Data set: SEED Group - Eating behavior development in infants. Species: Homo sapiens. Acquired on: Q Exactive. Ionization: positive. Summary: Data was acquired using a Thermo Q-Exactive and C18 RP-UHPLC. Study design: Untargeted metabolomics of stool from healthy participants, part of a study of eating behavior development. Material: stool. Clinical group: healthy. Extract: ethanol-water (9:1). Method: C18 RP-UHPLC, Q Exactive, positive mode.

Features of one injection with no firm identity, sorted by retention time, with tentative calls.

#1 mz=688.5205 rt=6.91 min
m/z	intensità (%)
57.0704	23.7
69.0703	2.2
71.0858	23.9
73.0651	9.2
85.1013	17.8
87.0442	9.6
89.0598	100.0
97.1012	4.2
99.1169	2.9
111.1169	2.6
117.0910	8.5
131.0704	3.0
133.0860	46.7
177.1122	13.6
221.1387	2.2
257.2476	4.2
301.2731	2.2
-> [M+NH4]+ of C34H70O12; a weak lead is CCCCCCCCCCCCOCCOCCOCCOCCOCCOCCOCCOCCOCCOCCOCCO or something close to it. Class: Organooxygen compounds. Confidence 0.57.
Peak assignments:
- 57.0704 C4H9+
- 71.0858 C5H11+
- 73.0651 C4H9O+
- 85.1013 C6H13+
- 87.0442 C4H7O2+
- 89.0598 C4H9O2+
- 97.1012 C7H13+
- 117.0910 C6H13O2+
- 177.1122 C8H17O4+
- 257.2476 C16H33O2+
Candidates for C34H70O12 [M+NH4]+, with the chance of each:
- CCCCCCCCCCCCOCCOCCOCCOCCOCCOCCOCCOCCOCCOCCOCCO: 0.57
- not listed: 0.43

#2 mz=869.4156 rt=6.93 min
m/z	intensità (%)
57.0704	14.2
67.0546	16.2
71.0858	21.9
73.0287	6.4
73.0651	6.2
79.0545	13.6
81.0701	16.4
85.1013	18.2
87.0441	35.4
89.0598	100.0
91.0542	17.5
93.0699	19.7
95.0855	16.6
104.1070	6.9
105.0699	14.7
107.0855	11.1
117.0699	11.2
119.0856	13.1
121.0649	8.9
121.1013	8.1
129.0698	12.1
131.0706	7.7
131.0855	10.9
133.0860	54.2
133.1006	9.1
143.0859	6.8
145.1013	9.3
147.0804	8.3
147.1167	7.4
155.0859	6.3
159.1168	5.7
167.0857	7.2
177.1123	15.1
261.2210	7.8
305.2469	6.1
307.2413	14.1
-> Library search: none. Formula: undetermined. By mass alone: 159.1168 C12H15+, 155.0859 C12H11+, 147.1167 C11H15+, 145.1013 C11H13+, 143.0859 C11H11+, 131.0855 C10H11+, 131.0706 C6H11O3+, 129.0698 C10H9+, 121.1013 C9H13+, 121.0649 C8H9O+, 119.0856 C9H11+, 117.0699 C9H9+, 107.0855 C8H11+, 105.0699 C8H9+, 104.1070 C5H14NO+, 95.0855 C7H11+, 93.0699 C7H9+, 91.0542 C7H7+, 89.0598 C4H9O2+, 87.0441 C4H7O2+, 85.1013 C6H13+, 81.0701 C6H9+, 79.0545 C6H7+, 73.0651 C4H9O+, 73.0287 C3H5O2+, 71.0858 C5H11+, 67.0546 C5H7+, 57.0704 C4H9+.

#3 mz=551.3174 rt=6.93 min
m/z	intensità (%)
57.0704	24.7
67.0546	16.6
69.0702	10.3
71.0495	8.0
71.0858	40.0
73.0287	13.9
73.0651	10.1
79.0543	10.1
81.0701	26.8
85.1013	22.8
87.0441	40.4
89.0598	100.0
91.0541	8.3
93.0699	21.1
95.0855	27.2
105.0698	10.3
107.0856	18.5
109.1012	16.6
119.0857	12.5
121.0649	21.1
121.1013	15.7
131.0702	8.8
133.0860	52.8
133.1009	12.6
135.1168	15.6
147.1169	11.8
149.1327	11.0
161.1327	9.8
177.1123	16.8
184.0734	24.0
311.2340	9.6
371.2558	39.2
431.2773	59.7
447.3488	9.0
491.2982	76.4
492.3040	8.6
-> Ion formula probably C28H48NaO9+. This ion alone may not settle the call. Confidence 0.73.
Peak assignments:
- 57.0704 C4H9+
- 67.0546 C5H7+
- 69.0702 C5H9+
- 71.0495 C4H7O+
- 71.0858 C5H11+
- 73.0287 C3H5O2+
- 73.0651 C4H9O+
- 79.0543 C6H7+
- 81.0701 C6H9+
- 85.1013 C6H13+
- 87.0441 C4H7O2+
- 89.0598 C4H9O2+
- 91.0541 C7H7+
- 93.0699 C7H9+
- 95.0855 C7H11+
- 105.0698 C8H9+
- 107.0856 C8H11+
- 109.1012 C8H13+
- 119.0857 C9H11+
- 121.0649 C8H9O+
- 121.1013 C9H13+
- 131.0702 C6H11O3+
- 135.1168 C10H15+
- 147.1169 C11H15+
- 149.1327 C11H17+
- 161.1327 C12H17+
- 177.1123 C8H17O4+
- 184.0734 C9H12O4+•
- 311.2340 C20H32NaO+
- 371.2558 C22H36NaO3+
- 431.2773 C24H40NaO5+
- 491.2982 C26H44NaO7+ (loss of C2H4O2)

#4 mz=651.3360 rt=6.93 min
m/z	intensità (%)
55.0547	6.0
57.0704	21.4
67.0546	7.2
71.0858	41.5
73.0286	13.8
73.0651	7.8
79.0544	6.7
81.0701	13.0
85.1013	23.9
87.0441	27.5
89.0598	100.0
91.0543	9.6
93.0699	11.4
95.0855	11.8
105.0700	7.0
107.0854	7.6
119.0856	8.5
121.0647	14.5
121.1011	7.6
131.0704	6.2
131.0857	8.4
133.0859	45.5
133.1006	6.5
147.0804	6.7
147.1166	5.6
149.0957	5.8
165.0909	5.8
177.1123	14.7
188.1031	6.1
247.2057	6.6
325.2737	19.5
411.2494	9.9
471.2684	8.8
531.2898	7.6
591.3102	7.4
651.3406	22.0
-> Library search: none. Formula candidates: C34H51O12+ (93% of fragment height). By mass alone: 147.1166 C11H15+, 131.0857 C10H11+, 131.0704 C6H11O3+, 121.1011 C9H13+, 121.0647 C8H9O+, 119.0856 C9H11+, 107.0854 C8H11+, 105.0700 C8H9+, 95.0855 C7H11+, 93.0699 C7H9+, 91.0543 C7H7+, 89.0598 C4H9O2+, 87.0441 C4H7O2+, 85.1013 C6H13+, 81.0701 C6H9+, 79.0544 C6H7+, 73.0651 C4H9O+, 73.0286 C3H5O2+, 71.0858 C5H11+, 67.0546 C5H7+, 57.0704 C4H9+, 55.0547 C4H7+.

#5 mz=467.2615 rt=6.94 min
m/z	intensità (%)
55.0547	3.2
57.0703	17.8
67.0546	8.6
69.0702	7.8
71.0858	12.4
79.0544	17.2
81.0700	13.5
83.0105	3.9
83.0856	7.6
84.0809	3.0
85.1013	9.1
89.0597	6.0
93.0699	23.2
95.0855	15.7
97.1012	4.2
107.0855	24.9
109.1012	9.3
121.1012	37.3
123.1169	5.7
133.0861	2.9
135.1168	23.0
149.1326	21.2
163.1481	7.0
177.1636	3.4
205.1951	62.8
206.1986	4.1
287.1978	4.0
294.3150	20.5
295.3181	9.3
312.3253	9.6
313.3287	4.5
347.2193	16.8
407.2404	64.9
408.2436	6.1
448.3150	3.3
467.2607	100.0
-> Likely formula C23H40O8 ([M+Na]+, ion C23H40NaO8+). Confidence 0.77.
Peak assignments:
- 55.0547 C4H7+
- 57.0703 C4H9+
- 67.0546 C5H7+
- 69.0702 C5H9+
- 71.0858 C5H11+
- 79.0544 C6H7+
- 81.0700 C6H9+
- 83.0105 C2H4NaO2+
- 83.0856 C6H11+
- 85.1013 C6H13+
- 89.0597 C4H9O2+
- 93.0699 C7H9+
- 95.0855 C7H11+
- 97.1012 C7H13+
- 107.0855 C8H11+
- 109.1012 C8H13+
- 121.1012 C9H13+
- 123.1169 C9H15+
- 135.1168 C10H15+
- 149.1326 C11H17+
- 163.1481 C12H19+
- 177.1636 C13H21+
- 205.1951 C15H25+
- 287.1978 C17H28NaO2+
- 347.2193 C19H32NaO4+
- 407.2404 C21H36NaO6+ (loss of C2H4O2)
- 467.2607 precursor

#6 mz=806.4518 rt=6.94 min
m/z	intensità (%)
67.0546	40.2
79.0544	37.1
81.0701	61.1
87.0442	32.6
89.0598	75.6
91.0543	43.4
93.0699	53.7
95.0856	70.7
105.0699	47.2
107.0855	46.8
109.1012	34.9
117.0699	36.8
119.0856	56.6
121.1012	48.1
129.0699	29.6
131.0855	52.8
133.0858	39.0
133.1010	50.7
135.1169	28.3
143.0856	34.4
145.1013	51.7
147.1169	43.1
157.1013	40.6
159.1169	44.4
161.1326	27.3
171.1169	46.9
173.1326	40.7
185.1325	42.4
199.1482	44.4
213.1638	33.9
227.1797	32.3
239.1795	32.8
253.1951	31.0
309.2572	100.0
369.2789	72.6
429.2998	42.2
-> Likely formula C39H64O16 ([M+NH4]+, ion C39H68NO16+). Class: Steroids and steroid derivatives. Confidence 0.79.
Peak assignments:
- 67.0546 C5H7+
- 79.0544 C6H7+
- 81.0701 C6H9+
- 87.0442 C4H7O2+
- 89.0598 C4H9O2+
- 91.0543 C7H7+
- 93.0699 C7H9+
- 95.0856 C7H11+
- 105.0699 C8H9+
- 107.0855 C8H11+
- 109.1012 C8H13+
- 117.0699 C9H9+
- 119.0856 C9H11+
- 121.1012 C9H13+
- 129.0699 C10H9+
- 131.0855 C10H11+
- 135.1169 C10H15+
- 143.0856 C11H11+
- 145.1013 C11H13+
- 147.1169 C11H15+
- 157.1013 C12H13+
- 159.1169 C12H15+
- 161.1326 C12H17+
- 171.1169 C13H15+
- 173.1326 C13H17+
- 185.1325 C14H17+
- 199.1482 C15H19+
- 213.1638 C16H21+
- 227.1797 C17H23+
- 239.1795 C18H23+
- 253.1951 C19H25+
- 309.2572 C23H33+
- 369.2789 C25H37O2+
- 429.2998 C27H41O4+

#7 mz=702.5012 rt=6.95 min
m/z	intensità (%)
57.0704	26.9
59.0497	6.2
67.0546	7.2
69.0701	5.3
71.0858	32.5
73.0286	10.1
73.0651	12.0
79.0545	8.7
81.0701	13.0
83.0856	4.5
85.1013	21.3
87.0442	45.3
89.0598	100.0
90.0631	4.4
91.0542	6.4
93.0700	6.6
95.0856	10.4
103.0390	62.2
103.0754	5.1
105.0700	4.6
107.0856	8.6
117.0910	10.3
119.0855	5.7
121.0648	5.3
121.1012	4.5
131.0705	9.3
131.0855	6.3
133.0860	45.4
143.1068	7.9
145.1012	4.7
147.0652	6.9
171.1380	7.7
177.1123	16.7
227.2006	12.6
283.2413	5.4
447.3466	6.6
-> Likely formula C34H68O13 ([M+NH4]+, ion C34H72NO13+). This scan alone may not settle the call. Confidence 0.76.
Peak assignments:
- 57.0704 C4H9+
- 59.0497 C3H7O+
- 67.0546 C5H7+
- 69.0701 C5H9+
- 71.0858 C5H11+
- 73.0286 C3H5O2+
- 73.0651 C4H9O+
- 79.0545 C6H7+
- 81.0701 C6H9+
- 83.0856 C6H11+
- 85.1013 C6H13+
- 87.0442 C4H7O2+
- 89.0598 C4H9O2+
- 91.0542 C7H7+
- 93.0700 C7H9+
- 95.0856 C7H11+
- 103.0390 C4H7O3+
- 103.0754 C5H11O2+
- 105.0700 C8H9+
- 107.0856 C8H11+
- 117.0910 C6H13O2+
- 119.0855 C9H11+
- 121.0648 C8H9O+
- 121.1012 C9H13+
- 131.0705 C6H11O3+
- 131.0855 C10H11+
- 143.1068 C8H15O2+
- 145.1012 C11H13+
- 147.0652 C6H11O4+
- 171.1380 C10H19O2+
- 177.1123 C8H17O4+
- 227.2006 C14H27O2+
- 283.2413 C21H31+
Candidates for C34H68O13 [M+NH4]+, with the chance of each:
- CCCCCCCCCCCCOCCOCCOCCOCCOCCOCCOCCOCCOCCOCCOCC(=O)O: 0.38
- not listed: 0.62

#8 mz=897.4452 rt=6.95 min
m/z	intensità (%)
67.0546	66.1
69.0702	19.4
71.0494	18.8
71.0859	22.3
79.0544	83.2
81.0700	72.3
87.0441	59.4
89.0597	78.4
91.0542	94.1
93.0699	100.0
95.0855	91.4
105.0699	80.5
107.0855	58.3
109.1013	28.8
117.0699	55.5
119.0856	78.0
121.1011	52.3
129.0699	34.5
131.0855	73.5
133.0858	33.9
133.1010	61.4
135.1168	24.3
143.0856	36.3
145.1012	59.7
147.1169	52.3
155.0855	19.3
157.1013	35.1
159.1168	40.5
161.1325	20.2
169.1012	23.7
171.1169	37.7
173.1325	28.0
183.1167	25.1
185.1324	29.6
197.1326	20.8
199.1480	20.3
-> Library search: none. Formula: undetermined. By mass alone: 173.1325 C13H17+, 171.1169 C13H15+, 169.1012 C13H13+, 161.1325 C12H17+, 159.1168 C12H15+, 157.1013 C12H13+, 155.0855 C12H11+, 147.1169 C11H15+, 145.1012 C11H13+, 143.0856 C11H11+, 135.1168 C10H15+, 131.0855 C10H11+, 129.0699 C10H9+, 121.1011 C9H13+, 119.0856 C9H11+, 117.0699 C9H9+, 109.1013 C8H13+, 107.0855 C8H11+, 105.0699 C8H9+, 95.0855 C7H11+, 93.0699 C7H9+, 91.0542 C7H7+, 89.0597 C4H9O2+, 87.0441 C4H7O2+, 81.0700 C6H9+, 79.0544 C6H7+, 71.0859 C5H11+, 71.0494 C4H7O+, 69.0702 C5H9+, 67.0546 C5H7+.

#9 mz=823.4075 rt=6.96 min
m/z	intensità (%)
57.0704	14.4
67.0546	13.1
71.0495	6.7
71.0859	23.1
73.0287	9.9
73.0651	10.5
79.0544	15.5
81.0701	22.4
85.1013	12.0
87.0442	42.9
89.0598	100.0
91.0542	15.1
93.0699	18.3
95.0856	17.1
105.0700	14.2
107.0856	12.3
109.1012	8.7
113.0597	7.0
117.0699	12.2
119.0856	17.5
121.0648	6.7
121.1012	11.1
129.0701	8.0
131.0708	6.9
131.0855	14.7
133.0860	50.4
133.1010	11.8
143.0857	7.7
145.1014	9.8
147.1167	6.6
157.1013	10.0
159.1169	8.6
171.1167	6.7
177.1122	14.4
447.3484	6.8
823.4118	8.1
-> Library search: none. Formula: undetermined. By mass alone: 171.1167 C13H15+, 159.1169 C12H15+, 157.1013 C12H13+, 147.1167 C11H15+, 145.1014 C11H13+, 143.0857 C11H11+, 131.0855 C10H11+, 131.0708 C6H11O3+, 129.0701 C10H9+, 121.1012 C9H13+, 121.0648 C8H9O+, 119.0856 C9H11+, 117.0699 C9H9+, 113.0597 C6H9O2+, 109.1012 C8H13+, 107.0856 C8H11+, 105.0700 C8H9+, 95.0856 C7H11+, 93.0699 C7H9+, 91.0542 C7H7+, 89.0598 C4H9O2+, 87.0442 C4H7O2+, 85.1013 C6H13+, 81.0701 C6H9+, 79.0544 C6H7+, 73.0651 C4H9O+, 73.0287 C3H5O2+, 71.0859 C5H11+, 71.0495 C4H7O+, 67.0546 C5H7+, 57.0704 C4H9+.

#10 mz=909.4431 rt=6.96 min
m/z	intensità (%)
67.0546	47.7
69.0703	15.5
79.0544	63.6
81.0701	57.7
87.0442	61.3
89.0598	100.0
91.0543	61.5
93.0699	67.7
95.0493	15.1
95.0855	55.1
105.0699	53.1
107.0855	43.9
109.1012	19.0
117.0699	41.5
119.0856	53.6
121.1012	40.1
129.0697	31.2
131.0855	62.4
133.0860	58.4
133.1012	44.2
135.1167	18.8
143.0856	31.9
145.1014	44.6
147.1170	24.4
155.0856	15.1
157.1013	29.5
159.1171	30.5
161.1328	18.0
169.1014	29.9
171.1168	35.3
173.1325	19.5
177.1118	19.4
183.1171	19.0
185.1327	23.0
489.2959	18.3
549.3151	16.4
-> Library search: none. Formula: undetermined. By mass alone: 173.1325 C13H17+, 171.1168 C13H15+, 169.1014 C13H13+, 161.1328 C12H17+, 159.1171 C12H15+, 157.1013 C12H13+, 155.0856 C12H11+, 147.1170 C11H15+, 145.1014 C11H13+, 143.0856 C11H11+, 135.1167 C10H15+, 131.0855 C10H11+, 129.0697 C10H9+, 121.1012 C9H13+, 119.0856 C9H11+, 117.0699 C9H9+, 109.1012 C8H13+, 107.0855 C8H11+, 105.0699 C8H9+, 95.0855 C7H11+, 95.0493 C6H7O+, 93.0699 C7H9+, 91.0543 C7H7+, 89.0598 C4H9O2+, 87.0442 C4H7O2+, 81.0701 C6H9+, 79.0544 C6H7+, 69.0703 C5H9+, 67.0546 C5H7+.

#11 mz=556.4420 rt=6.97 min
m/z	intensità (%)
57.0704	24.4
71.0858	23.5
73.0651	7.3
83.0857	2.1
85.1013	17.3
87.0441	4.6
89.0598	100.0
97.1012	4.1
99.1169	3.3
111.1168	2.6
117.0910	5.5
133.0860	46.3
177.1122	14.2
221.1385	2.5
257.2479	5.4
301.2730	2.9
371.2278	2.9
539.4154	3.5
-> Likely Octaethylene glycol monododecyl ether, CCCCCCCCCCCCOCCOCCOCCOCCOCCOCCOCCOCCO or a close isomer (C28H58O9, [M+NH4]+). Class: Organooxygen compounds. Confidence 0.74.
Peak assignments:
- 57.0704 C4H9+
- 71.0858 C5H11+
- 73.0651 C4H9O+
- 85.1013 C6H13+
- 87.0441 C4H7O2+
- 89.0598 C4H9O2+
- 97.1012 C7H13+
- 117.0910 C6H13O2+
- 177.1122 C8H17O4+
- 257.2479 C16H33O2+
Candidates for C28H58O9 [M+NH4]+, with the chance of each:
- Octaethylene glycol monododecyl ether, CCCCCCCCCCCCOCCOCCOCCOCCOCCOCCOCCOCCO: 0.74
- not listed: 0.26

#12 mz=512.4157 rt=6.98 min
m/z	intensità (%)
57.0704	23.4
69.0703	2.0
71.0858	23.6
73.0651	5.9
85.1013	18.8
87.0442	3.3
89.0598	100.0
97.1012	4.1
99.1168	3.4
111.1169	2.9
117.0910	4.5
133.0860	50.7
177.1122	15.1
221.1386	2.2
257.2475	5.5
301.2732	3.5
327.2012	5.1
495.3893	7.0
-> [M+NH4]+ of C26H54O8; a weak lead is Dodecylheptaglycol, CCCCCCCCCCCCOCCOCCOCCOCCOCCOCCOCCO or something close to it. Class: Organooxygen compounds. Confidence 0.54.
Peak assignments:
- 57.0704 C4H9+
- 71.0858 C5H11+
- 73.0651 C4H9O+
- 85.1013 C6H13+
- 89.0598 C4H9O2+
- 97.1012 C7H13+
- 117.0910 C6H13O2+
- 177.1122 C8H17O4+
- 257.2475 C16H33O2+
- 327.2012 C14H31O8+
- 495.3893 C26H55O8+ (loss of NH3)
Candidates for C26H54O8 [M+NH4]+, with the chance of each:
- Dodecylheptaglycol, CCCCCCCCCCCCOCCOCCOCCOCCOCCOCCOCCO: 0.54
- not listed: 0.46

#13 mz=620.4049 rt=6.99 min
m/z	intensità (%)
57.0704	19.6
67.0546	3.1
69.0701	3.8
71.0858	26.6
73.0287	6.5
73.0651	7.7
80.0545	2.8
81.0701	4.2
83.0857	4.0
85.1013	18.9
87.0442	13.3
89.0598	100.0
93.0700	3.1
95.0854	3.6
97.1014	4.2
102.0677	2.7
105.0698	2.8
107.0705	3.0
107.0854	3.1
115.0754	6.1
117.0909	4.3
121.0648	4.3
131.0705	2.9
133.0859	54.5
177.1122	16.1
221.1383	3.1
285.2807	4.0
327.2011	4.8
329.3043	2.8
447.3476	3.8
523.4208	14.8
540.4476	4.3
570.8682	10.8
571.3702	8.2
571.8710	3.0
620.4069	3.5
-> [M+NH4]+ of C28H58O11S; a weak lead is CCCCCCCCCCCCCCOCCOCCOCCOCCOCCOCCOCCOS(=O)(=O)O or something close to it. Class: Organic sulfuric acids and derivatives. Confidence 0.68.
Peak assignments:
- 57.0704 C4H9+
- 71.0858 C5H11+
- 73.0287 C3H5O2+
- 73.0651 C4H9O+
- 81.0701 C6H9+
- 85.1013 C6H13+
- 87.0442 C4H7O2+
- 89.0598 C4H9O2+
- 97.1014 C7H13+
- 115.0754 C6H11O2+
- 117.0909 C6H13O2+
- 121.0648 C8H9O+
- 177.1122 C8H17O4+
- 327.2011 C14H31O8+
- 523.4208 C28H59O8+ (loss of H3NO3S)
- 620.4069 precursor
Candidates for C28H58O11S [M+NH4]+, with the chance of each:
- CCCCCCCCCCCCCCOCCOCCOCCOCCOCCOCCOCCOS(=O)(=O)O: 0.68
- not listed: 0.32

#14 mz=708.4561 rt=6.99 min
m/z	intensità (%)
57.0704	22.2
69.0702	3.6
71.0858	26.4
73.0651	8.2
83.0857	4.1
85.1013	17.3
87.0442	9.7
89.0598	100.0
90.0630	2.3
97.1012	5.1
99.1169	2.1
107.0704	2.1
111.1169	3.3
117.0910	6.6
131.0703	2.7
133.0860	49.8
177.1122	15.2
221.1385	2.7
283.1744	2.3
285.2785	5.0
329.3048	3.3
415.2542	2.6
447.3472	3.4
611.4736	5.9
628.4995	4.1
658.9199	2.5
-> [M+NH4]+ of C32H66O13S; a weak lead is CCCCCCCCCCCCCCOCCOCCOCCOCCOCCOCCOCCOCCOCCOS(=O)(=O)O or something close to it. Class: Organic sulfuric acids and derivatives. Confidence 0.52.
Peak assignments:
- 57.0704 C4H9+
- 71.0858 C5H11+
- 73.0651 C4H9O+
- 83.0857 C6H11+
- 85.1013 C6H13+
- 87.0442 C4H7O2+
- 89.0598 C4H9O2+
- 97.1012 C7H13+
- 117.0910 C6H13O2+
- 177.1122 C8H17O4+
- 285.2785 C18H37O2+
- 611.4736 C32H67O10+ (loss of H3NO3S)
Candidates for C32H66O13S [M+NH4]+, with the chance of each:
- CCCCCCCCCCCCCCOCCOCCOCCOCCOCCOCCOCCOCCOCCOS(=O)(=O)O: 0.52
- not listed: 0.48

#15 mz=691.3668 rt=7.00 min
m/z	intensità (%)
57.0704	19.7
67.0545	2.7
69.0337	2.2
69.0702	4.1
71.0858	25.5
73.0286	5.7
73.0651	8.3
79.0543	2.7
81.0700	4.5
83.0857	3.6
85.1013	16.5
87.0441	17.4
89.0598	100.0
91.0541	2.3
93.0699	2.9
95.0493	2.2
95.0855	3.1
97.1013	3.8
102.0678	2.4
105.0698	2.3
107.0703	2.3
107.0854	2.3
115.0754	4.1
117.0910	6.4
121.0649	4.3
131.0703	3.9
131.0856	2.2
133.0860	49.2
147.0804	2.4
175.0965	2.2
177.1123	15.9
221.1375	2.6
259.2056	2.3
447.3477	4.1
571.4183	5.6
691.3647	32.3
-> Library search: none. Formula candidates: C30H60O15P+ (96% of fragment height); C37H55O12+ (96% of fragment height); C35H56NaO12+ (96% of fragment height). By mass alone: 117.0910 C6H13O2+, 89.0598 C4H9O2+, 87.0441 C4H7O2+, 85.1013 C6H13+, 73.0651 C4H9O+, 73.0286 C3H5O2+, 71.0858 C5H11+, 57.0704 C4H9+.

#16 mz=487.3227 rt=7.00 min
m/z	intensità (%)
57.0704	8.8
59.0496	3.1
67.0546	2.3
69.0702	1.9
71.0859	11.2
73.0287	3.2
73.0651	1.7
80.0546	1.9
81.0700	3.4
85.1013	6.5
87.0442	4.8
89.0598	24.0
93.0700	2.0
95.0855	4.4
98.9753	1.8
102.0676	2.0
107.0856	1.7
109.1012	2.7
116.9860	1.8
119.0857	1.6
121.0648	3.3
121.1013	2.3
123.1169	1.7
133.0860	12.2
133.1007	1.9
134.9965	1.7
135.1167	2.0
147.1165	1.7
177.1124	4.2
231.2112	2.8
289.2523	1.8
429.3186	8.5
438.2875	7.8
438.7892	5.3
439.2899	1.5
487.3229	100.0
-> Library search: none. Formula candidates: C24H48NaO8+ (89% of fragment height). By mass alone: 147.1165 C11H15+, 135.1167 C10H15+, 123.1169 C9H15+, 121.1013 C9H13+, 121.0648 C8H9O+, 119.0857 C9H11+, 109.1012 C8H13+, 107.0856 C8H11+, 95.0855 C7H11+, 93.0700 C7H9+, 89.0598 C4H9O2+, 87.0442 C4H7O2+, 85.1013 C6H13+, 81.0700 C6H9+, 73.0651 C4H9O+, 73.0287 C3H5O2+, 71.0859 C5H11+, 69.0702 C5H9+, 67.0546 C5H7+, 59.0496 C3H7O+, 57.0704 C4H9+.
